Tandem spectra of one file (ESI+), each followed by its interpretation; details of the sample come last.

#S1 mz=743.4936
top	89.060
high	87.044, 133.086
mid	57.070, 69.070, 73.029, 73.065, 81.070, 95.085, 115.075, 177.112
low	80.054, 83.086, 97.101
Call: Tentative formulas, best first: C40H71O12+ 0.61. Top candidate: [M+H]+ of C40H70O12. Under C40H71O12+: fragment formulas: 115.075 C6H11O2+, 97.101 C7H13+, 95.085 C7H11+, 89.060 C4H9O2+, 87.044 C4H7O2+, 83.086 C6H11+, 81.070 C6H9+, 73.065 C4H9O+, 73.029 C3H5O2+, 69.070 C5H9+, 57.070 C4H9+. Eluted at 469 s.

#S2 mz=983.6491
top	89.060 [C4H9O2+]
high	87.044 [C4H7O2+], 133.086
mid	67.055 [C5H7+], 81.070 [C6H9+], 91.054 [C7H7+], 93.070 [C7H9+], 95.086 [C7H11+], 119.086 [C9H11+], 131.086 [C10H11+], 145.101 [C11H13+], 159.117 [C12H15+], 177.112, 983.643 [C48H96NaO18+ precursor]
Call: C48H96NaO18+; most likely C48H96O18 as [M+Na]+. No structure assigned. This ion alone may not settle the call. Estimated probability 0.86. Eluted at 478 s.

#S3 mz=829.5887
top	283.263 [C18H35O2+]
mid	89.060 [C4H9O2+], 133.086
low	87.044 [C4H7O2+], 284.266
Call: Tentatively CCCCCCCCCCCCCCCC(=O)OCCOCCOCCOCCOCCOCCOCCOCCOCCOCCOCCOCCOCCO or a related isomer (C42H84O15, [M+H]+). Estimated probability 0.66. Eluted at 483 s.
Possible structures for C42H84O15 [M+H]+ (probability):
CCCCCCCCCCCCCCCC(=O)OCCOCCOCCOCCOCCOCCOCCOCCOCCOCCOCCOCCOCCO: 0.66
not listed: 0.34

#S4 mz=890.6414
top	283.263 [C18H35O2+]
mid	89.060 [C4H9O2+], 133.086
low	87.044 [C4H7O2+], 284.266
Call: Likely CCCCCCCCCCCCCCCC(=O)OCCOCCOCCOCCOCCOCCOCCOCCOCCOCCOCCOCCOCCOCCO or a close isomer (C44H88O16, [M+NH4]+). Estimated probability 0.73. Eluted at 481 s.
Possible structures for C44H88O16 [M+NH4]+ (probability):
CCCCCCCCCCCCCCCC(=O)OCCOCCOCCOCCOCCOCCOCCOCCOCCOCCOCCOCCOCCOCCO: 0.73
not listed: 0.27

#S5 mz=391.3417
top	89.060
high	133.086
mid	57.070 [C4H9+], 71.086 [C5H11+], 85.101 [C6H13+], 195.123 [C8H19O5+]
low	107.070 [C4H11O3+], 151.097 [C6H15O4+], 177.112
Call: Tentatively 2-[2-[2-(2-tetradecoxyethoxy)ethoxy]ethoxy]ethanol, CCCCCCCCCCCCCCOCCOCCOCCOCCO or a related isomer (C22H46O5, [M+H]+). Estimated probability 0.65. Eluted at 478 s.
Possible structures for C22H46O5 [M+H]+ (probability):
2-[2-[2-(2-tetradecoxyethoxy)ethoxy]ethoxy]ethanol, CCCCCCCCCCCCCCOCCOCCOCCOCCO: 0.65
not listed: 0.35

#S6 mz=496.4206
top	89.060
high	133.086
mid	57.070 [C4H9+], 71.086 [C5H11+], 85.101 [C6H13+], 177.112
low	73.065 [C4H9O+], 97.101 [C7H13+], 283.175 [C12H27O7+], 479.394 [C26H55O7+]
Call: Tentatively 3,6,9,12,15,18-Hexaoxadotriacontan-1-ol, CCCCCCCCCCCCCCOCCOCCOCCOCCOCCOCCO or a related isomer (C26H54O7, [M+NH4]+). Class: Organooxygen compounds. Estimated probability 0.58. Eluted at 474 s.
Possible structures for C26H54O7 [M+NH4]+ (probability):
3,6,9,12,15,18-Hexaoxadotriacontan-1-ol, CCCCCCCCCCCCCCOCCOCCOCCOCCOCCOCCO: 0.58
not listed: 0.42

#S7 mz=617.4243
top	617.424 [C31H62NaO10+ precursor]
high	89.060 [C4H9O2+]
mid	73.029 [C3H5O2+], 87.044 [C4H7O2+], 133.086, 283.263 [C18H35O2+]
low	57.070 [C4H9+], 71.086 [C5H11+], 73.065 [C4H9O+], 80.055, 81.070 [C6H9+], 95.085 [C7H11+], 102.068, 177.112
Call: Best ion formula, uncertain: C31H62NaO10+. This ion alone may not settle the call. Estimated probability 0.74. Eluted at 469 s.

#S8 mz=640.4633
top	115.075 [C6H11O2+], 227.201 [C14H27O2+]
mid	89.060 [C4H9O2+], 133.086
low	57.070 [C4H9+], 71.049 [C4H7O+], 73.029 [C3H5O2+], 87.044 [C4H7O2+], 171.138 [C10H19O2+], 228.205
Call: C32H66NO11+; most likely C32H62O11 as [M+NH4]+. No structure assigned. Estimated probability 0.75. Eluted at 475 s.
Possible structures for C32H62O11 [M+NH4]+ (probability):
CCCCCCCCCCCC(=O)OCCOCCOCCOCCOCCOCCOCCOCCOC(=O)CCC: 0.18
C=COCCOCCOCCOCCOCCOCCOCCOCCOCCOC(=O)CCCCCCCCCCC: 0.12
CCCCCCCC(=O)OCCOCCOCCOCCOCCOCCOCCOCCOC(=O)CCCCCCC: 0.06
not listed: 0.64

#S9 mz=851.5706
top	851.571 [C42H84NaO15+ precursor]
high	89.060 [C4H9O2+]
mid	87.044 [C4H7O2+], 133.086, 171.138 [C10H19O2+]
low	57.070 [C4H9+], 67.055 [C5H7+], 81.070 [C6H9+], 91.054 [C7H7+], 93.070 [C7H9+], 95.086 [C7H11+], 283.262, 284.266, 595.330 [C26H52NaO13+]
Call: Tentatively CCCCCCCCCCCCCCCC(=O)OCCOCCOCCOCCOCCOCCOCCOCCOCCOCCOCCOCCOCCO or a related isomer (C42H84O15, [M+Na]+). This ion alone may not settle the call. Estimated probability 0.66. Eluted at 481 s.

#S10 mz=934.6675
top	283.263 [C18H35O2+]
mid	89.060 [C4H9O2+], 133.086
low	87.044 [C4H7O2+], 284.266
Call: Likely CCCCCCCCCCCCCCCC(=O)OCCOCCOCCOCCOCCOCCOCCOCCOCCOCCOCCOCCOCCOCCOCCO or a close isomer (C46H92O17, [M+NH4]+). Estimated probability 0.71. Eluted at 480 s.
Possible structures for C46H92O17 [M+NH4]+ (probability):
CCCCCCCCCCCCCCCC(=O)OCCOCCOCCOCCOCCOCCOCCOCCOCCOCCOCCOCCOCCOCCOCCO: 0.71
not listed: 0.29

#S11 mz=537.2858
top	537.284 [C33H37N4O3+ precursor]
high	89.060
mid	57.070 [C4H9+], 59.050 [C3H7O+], 71.086 [C5H11+], 73.029 [C3H5O2+], 85.101 [C6H13+], 87.044 [C4H7O2+], 103.039 [C4H7O3+], 133.086, 255.232, 269.247, 437.271 [C29H33N4+], 509.290 [C32H37N4O2+]
Call: Best ion formula, uncertain: C33H37N4O3+. This scan alone may not settle the call. Estimated probability 0.78. Eluted at 470 s.

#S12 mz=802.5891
top	283.263 [C18H35O2+]
mid	89.060 [C4H9O2+], 133.086
low	284.266
Call: Likely CCCCCCCCCCCCCCCC(=O)OCCOCCOCCOCCOCCOCCOCCOCCOCCOCCOCCOCCO or a close isomer (C40H80O14, [M+NH4]+). Class: Fatty Acyls. Estimated probability 0.72. Eluted at 484 s.
Possible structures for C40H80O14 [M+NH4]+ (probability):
CCCCCCCCCCCCCCCC(=O)OCCOCCOCCOCCOCCOCCOCCOCCOCCOCCOCCOCCO: 0.72
not listed: 0.28

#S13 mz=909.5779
top	89.060 [C4H9O2+]
high	87.044 [C4H7O2+], 133.086
mid	57.071 [C4H9+], 67.055 [C5H7+], 79.054 [C6H7+], 81.070 [C6H9+], 91.054 [C7H7+], 93.070 [C7H9+], 95.086 [C7H11+], 105.070 [C8H9+], 119.086 [C9H11+], 131.086 [C10H11+], 133.101
Call: C44H86NaO17+; most likely C44H86O17 as [M+Na]+. No structure assigned. This ion alone may not settle the call. Estimated probability 0.71. Eluted at 481 s.

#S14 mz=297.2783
top	69.070 [C5H9+], 81.070 [C6H9+], 83.086 [C6H11+], 95.086 [C7H11+], 97.101 [C7H13+], 121.101 [C9H13+], 135.117 [C10H15+], 247.242 [C18H31+]
high	57.070 [C4H9+], 71.086 [C5H11+], 107.086 [C8H11+], 109.101 [C8H13+], 149.133 [C11H17+], 265.252 [C18H33O+]
Call: A weak lead: FA 18:1 methyl ester, C19H36O2, [M+H]+. Estimated probability 0.65. Eluted at 481 s.

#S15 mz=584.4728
top	89.060 [C4H9O2+]
high	133.086
mid	57.070 [C4H9+], 71.086 [C5H11+], 85.101 [C6H13+], 177.112
low	73.065 [C4H9O+], 83.086 [C6H11+], 87.044 [C4H7O2+], 97.101 [C7H13+], 117.091 [C6H13O2+]
Call: Tentatively CCCCCCCCCCCCCCOCCOCCOCCOCCOCCOCCOCCOCCO or a related isomer (C30H62O9, [M+NH4]+). Class: Organooxygen compounds. Estimated probability 0.50. Eluted at 470 s.
Possible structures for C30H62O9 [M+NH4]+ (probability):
CCCCCCCCCCCCCCOCCOCCOCCOCCOCCOCCOCCOCCO: 0.50
not listed: 0.50

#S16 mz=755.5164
top	283.263 [C18H35O2+]
mid	89.060 [C4H9O2+], 103.039 [C4H7O3+]
low	57.070 [C4H9+], 87.044 [C4H7O2+], 133.086, 284.267
Call: Tentatively CCCCCCCCCCCCCCCC(=O)OCCOCCOCCOCCOCCOCCOCCOCCOCCOCCOCC(=O)O or a related isomer (C38H74O14, [M+H]+). Estimated probability 0.53. Eluted at 484 s.
Possible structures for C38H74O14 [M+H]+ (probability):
CCCCCCCCCCCCCCCC(=O)OCCOCCOCCOCCOCCOCCOCCOCCOCCOCCOCC(=O)O: 0.53
not listed: 0.47

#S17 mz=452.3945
top	89.060
high	133.086
mid	57.070 [C4H9+], 71.086 [C5H11+], 85.101 [C6H13+], 239.149 [C10H23O6+], 435.368 [C24H51O6+]
low	97.101 [C7H13+], 98.984, 177.112
Call: Tentatively CCCCCCCCCCCCCCOCCOCCOCCOCCOCCO or a related isomer (C24H50O6, [M+NH4]+). Class: Organooxygen compounds. Estimated probability 0.55. Eluted at 477 s.
Possible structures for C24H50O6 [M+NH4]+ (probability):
CCCCCCCCCCCCCCOCCOCCOCCOCCOCCO: 0.55
not listed: 0.45

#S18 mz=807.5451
top	807.545 [C40H80NaO14+ precursor]
mid	87.044 [C4H7O2+], 89.060 [C4H9O2+], 133.086
low	57.070 [C4H9+], 79.054 [C6H7+], 81.070 [C6H9+], 91.055 [C7H7+], 93.070 [C7H9+], 95.086 [C7H11+], 105.070 [C8H9+], 121.101 [C9H13+], 199.170 [C12H23O2+], 551.302 [C24H48NaO12+]
Call: Tentatively CCCCCCCCCCCCCCCC(=O)OCCOCCOCCOCCOCCOCCOCCOCCOCCOCCOCCOCCO or a related isomer (C40H80O14, [M+Na]+). This ion alone may not settle the call. Estimated probability 0.60. Eluted at 482 s.

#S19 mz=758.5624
top	283.263 [C18H35O2+]
mid	89.060 [C4H9O2+], 133.086
low	284.266
Call: Likely CCCCCCCCCCCCCCCC(=O)OCCOCCOCCOCCOCCOCCOCCOCCOCCOCCOCCO or a close isomer (C38H76O13, [M+NH4]+). Class: Fatty Acyls. Estimated probability 0.72. Eluted at 485 s.
Possible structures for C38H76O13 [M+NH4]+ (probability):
CCCCCCCCCCCCCCCC(=O)OCCOCCOCCOCCOCCOCCOCCOCCOCCOCCOCCO: 0.72
not listed: 0.28

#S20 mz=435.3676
top	89.060
high	98.984, 133.086
mid	57.070 [C4H9+], 71.086 [C5H11+], 85.101 [C6H13+]
low	73.065 [C4H9O+], 177.112, 239.149 [C10H23O6+]
Call: Tentatively CCCCCCCCCCCCCCOCCOCCOCCOCCOCCO or a related isomer (C24H50O6, [M+H]+). Estimated probability 0.53. Eluted at 476 s.
Possible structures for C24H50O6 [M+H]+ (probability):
CCCCCCCCCCCCCCOCCOCCOCCOCCOCCO: 0.53
not listed: 0.47

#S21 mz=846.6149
top	283.263 [C18H35O2+]
mid	89.060 [C4H9O2+], 133.086
low	284.266
Call: Likely CCCCCCCCCCCCCCCC(=O)OCCOCCOCCOCCOCCOCCOCCOCCOCCOCCOCCOCCOCCO or a close isomer (C42H84O15, [M+NH4]+). Class: Fatty Acyls. Estimated probability 0.74. Eluted at 483 s.
Possible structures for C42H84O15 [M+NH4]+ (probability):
CCCCCCCCCCCCCCCC(=O)OCCOCCOCCOCCOCCOCCOCCOCCOCCOCCOCCOCCOCCO: 0.74
not listed: 0.26

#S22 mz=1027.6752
top	89.060 [C4H9O2+]
high	87.044 [C4H7O2+], 91.054 [C7H7+], 133.086
mid	67.054 [C5H7+], 79.054 [C6H7+], 81.070 [C6H9+], 93.070 [C7H9+], 95.086 [C7H11+], 105.070 [C8H9+], 119.086 [C9H11+], 129.070 [C10H9+], 145.101 [C11H13+], 169.101 [C13H13+]
Call: C50H100NaO19+; most likely C50H100O19 as [M+Na]+. No structure assigned. This ion alone may not settle the call. Estimated probability 0.79. Eluted at 477 s.

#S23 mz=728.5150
top	115.075 [C6H11O2+], 227.201 [C14H27O2+]
mid	89.060 [C4H9O2+]
low	71.049 [C4H7O+], 87.044 [C4H7O2+], 133.086, 228.204
Call: C36H74NO13+; most likely C36H70O13 as [M+NH4]+. No structure assigned. Estimated probability 0.71. Eluted at 468 s.

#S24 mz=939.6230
top	89.060 [C4H9O2+]
high	87.044 [C4H7O2+], 133.086, 171.138 [C10H19O2+]
mid	57.070 [C4H9+], 67.055 [C5H7+], 81.070 [C6H9+], 91.054 [C7H7+], 93.070 [C7H9+], 105.070 [C8H9+], 107.086 [C8H11+], 131.086 [C10H11+], 145.101 [C11H13+], 939.613 [C46H92NaO17+ precursor]
Call: Tentatively CCCCCCCCCCCCCCCC(=O)OCCOCCOCCOCCOCCOCCOCCOCCOCCOCCOCCOCCOCCOCCOCCO or a related isomer (C46H92O17, [M+Na]+). Class: Fatty Acyls. This ion alone may not settle the call. Estimated probability 0.66. Eluted at 480 s.

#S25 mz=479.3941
top	89.060
high	133.086
mid	57.070 [C4H9+], 71.086 [C5H11+], 85.101 [C6H13+]
low	73.065 [C4H9O+], 177.112, 269.247
Call: Tentatively 3,6,9,12,15,18-Hexaoxadotriacontan-1-ol, CCCCCCCCCCCCCCOCCOCCOCCOCCOCCOCCO or a related isomer (C26H54O7, [M+H]+). Estimated probability 0.67. Eluted at 475 s.
Possible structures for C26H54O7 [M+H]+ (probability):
3,6,9,12,15,18-Hexaoxadotriacontan-1-ol, CCCCCCCCCCCCCCOCCOCCOCCOCCOCCOCCO: 0.67
not listed: 0.33

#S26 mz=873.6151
top	283.263 [C18H35O2+]
mid	89.060 [C4H9O2+], 133.086
low	87.044 [C4H7O2+], 171.138 [C10H19O2+], 284.266
Call: Tentatively CCCCCCCCCCCCCCCC(=O)OCCOCCOCCOCCOCCOCCOCCOCCOCCOCCOCCOCCOCCOCCO or a related isomer (C44H88O16, [M+H]+). Estimated probability 0.63. Eluted at 481 s.
Possible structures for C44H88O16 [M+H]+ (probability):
CCCCCCCCCCCCCCCC(=O)OCCOCCOCCOCCOCCOCCOCCOCCOCCOCCOCCOCCOCCOCCO: 0.63
not listed: 0.37

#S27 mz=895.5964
top	895.598 [C44H88NaO16+ precursor]
high	89.060 [C4H9O2+]
mid	87.044 [C4H7O2+], 133.086, 171.138 [C10H19O2+]
low	57.070 [C4H9+], 67.055 [C5H7+], 71.086 [C5H11+], 79.054 [C6H7+], 81.070 [C6H9+], 109.101 [C8H13+], 131.085 [C10H11+], 284.269, 285.270
Call: Tentatively CCCCCCCCCCCCCCCC(=O)OCCOCCOCCOCCOCCOCCOCCOCCOCCOCCOCCOCCOCCOCCO or a related isomer (C44H88O16, [M+Na]+). This ion alone may not settle the call. Estimated probability 0.55. Eluted at 481 s.

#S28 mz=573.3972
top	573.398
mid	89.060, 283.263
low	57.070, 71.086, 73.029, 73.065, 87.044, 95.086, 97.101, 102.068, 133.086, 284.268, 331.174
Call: Tentative formulas, best first: C31H57O9+ 0.14; C29H58NaO9+ 0.11. By mass alone: 97.101 C7H13+, 95.086 C7H11+, 89.060 C4H9O2+, 87.044 C4H7O2+, 73.065 C4H9O+, 73.029 C3H5O2+, 71.086 C5H11+, 57.070 C4H9+. Commonly read as 89.060 (polyethylene glycol unit), though other structures fit. Eluted at 472 s.

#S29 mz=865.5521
top	89.060 [C4H9O2+]
high	87.044 [C4H7O2+], 133.086
mid	57.070 [C4H9+], 67.055 [C5H7+], 79.054 [C6H7+], 81.070 [C6H9+], 91.054 [C7H7+], 93.070 [C7H9+], 95.086 [C7H11+], 105.070 [C8H9+], 131.086 [C10H11+], 145.101 [C11H13+], 177.113
Call: C42H82NaO16+; most likely C42H82O16 as [M+Na]+. No structure assigned. This ion alone may not settle the call. Estimated probability 0.82. Eluted at 484 s.

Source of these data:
Organism or sample type: Homo sapiens
Mass spectrometer: Q Exactive
Extract: 50% ethanol
Swab type: S1
Material: feces
Method: C18 RP-UHPLC Q Exactive positive
Project: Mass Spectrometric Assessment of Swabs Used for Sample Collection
Tags: Swab, metabolomics, GNPS, feces
MassIVE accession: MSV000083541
